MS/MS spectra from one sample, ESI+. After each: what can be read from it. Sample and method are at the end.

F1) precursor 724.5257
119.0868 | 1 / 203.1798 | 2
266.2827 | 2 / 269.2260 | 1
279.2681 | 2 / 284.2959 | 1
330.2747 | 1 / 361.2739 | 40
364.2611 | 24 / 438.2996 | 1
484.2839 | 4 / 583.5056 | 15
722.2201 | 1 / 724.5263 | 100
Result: A weak lead: PE O-36:5, C41H74NO7P, [M+H]+. Retention 6.8 min.
Fragment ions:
724.5263: C41H75NO7P+ precursor
484.2839: C25H43NO6P+
364.2611: C18H39NO4P+
361.2739: C23H37O3+
279.2681: C19H35O+
203.1798: C15H23+

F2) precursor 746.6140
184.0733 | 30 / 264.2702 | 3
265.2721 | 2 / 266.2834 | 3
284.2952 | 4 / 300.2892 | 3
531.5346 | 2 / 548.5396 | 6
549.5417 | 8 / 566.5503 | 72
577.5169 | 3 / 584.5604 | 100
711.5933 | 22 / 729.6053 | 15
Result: Precursor loses C6H10O5 to 584.5604, C6H12O6 to 566.5503. Retention 6.9 min.

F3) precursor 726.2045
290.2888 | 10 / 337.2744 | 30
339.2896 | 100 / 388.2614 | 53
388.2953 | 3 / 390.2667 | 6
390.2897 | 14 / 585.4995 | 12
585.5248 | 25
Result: Candidate ion formulas, none certain: C26H41NNaO21+, score 0.08. Retention 7.4 min.

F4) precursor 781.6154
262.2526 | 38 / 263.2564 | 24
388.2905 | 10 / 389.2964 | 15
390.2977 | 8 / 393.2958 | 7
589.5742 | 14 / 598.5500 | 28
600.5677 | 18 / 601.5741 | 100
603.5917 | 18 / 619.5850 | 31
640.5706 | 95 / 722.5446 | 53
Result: Tentative composition C43H87N2NaO6P+. Retention 7.4 min.
Fragment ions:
722.5446: C40H78NNaO6P+ (C3H9N lost)
640.5706: C42H74NO3+
390.2977: C22H41NNaO3+

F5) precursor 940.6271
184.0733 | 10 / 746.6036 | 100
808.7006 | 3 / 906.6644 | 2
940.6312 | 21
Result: Tentative composition C49H92NNaO12P+. Another ion of the same compound would help confirm this. Retention 7.4 min.

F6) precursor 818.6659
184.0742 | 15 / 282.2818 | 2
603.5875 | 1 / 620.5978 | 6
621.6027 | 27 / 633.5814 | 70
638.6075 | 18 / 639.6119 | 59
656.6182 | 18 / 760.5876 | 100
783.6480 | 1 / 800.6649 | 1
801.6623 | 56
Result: Precursor loses C6H10O5 to 656.6182, C6H12O6 to 638.6075. Retention 7.6 min.

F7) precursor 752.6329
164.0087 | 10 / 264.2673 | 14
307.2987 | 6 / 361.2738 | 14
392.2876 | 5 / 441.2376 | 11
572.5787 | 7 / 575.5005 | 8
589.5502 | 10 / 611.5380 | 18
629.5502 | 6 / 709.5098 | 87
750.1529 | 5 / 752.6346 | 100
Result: Tentative composition C45H86NO7+. A better scan would help confirm this. Retention 7.7 min.

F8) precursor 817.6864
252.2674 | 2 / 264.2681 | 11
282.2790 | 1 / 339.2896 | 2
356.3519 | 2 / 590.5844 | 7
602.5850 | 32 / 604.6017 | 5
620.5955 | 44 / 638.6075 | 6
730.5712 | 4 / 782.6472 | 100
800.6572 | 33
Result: Likely formula C46H89NO9 ([M+NH4]+, ion C46H93N2O9+). Retention 7.8 min.
Fragment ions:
782.6472: C46H88NO8+ (H2O + NH3 lost)
638.6075: C40H80NO4+
620.5955: C40H78NO3+
604.6017: C40H78NO2+
590.5844: C39H76NO2+
264.2681: C18H34N+

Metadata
Organism or sample type: Mus musculus
Genotype: ob/+ heterozygote
Material: sciatic nerve
Treatment: high-fat diet (54% kcal lard)
Method: QTOF positive mode
Strain: BTBR
Time: 36 weeks of age
Data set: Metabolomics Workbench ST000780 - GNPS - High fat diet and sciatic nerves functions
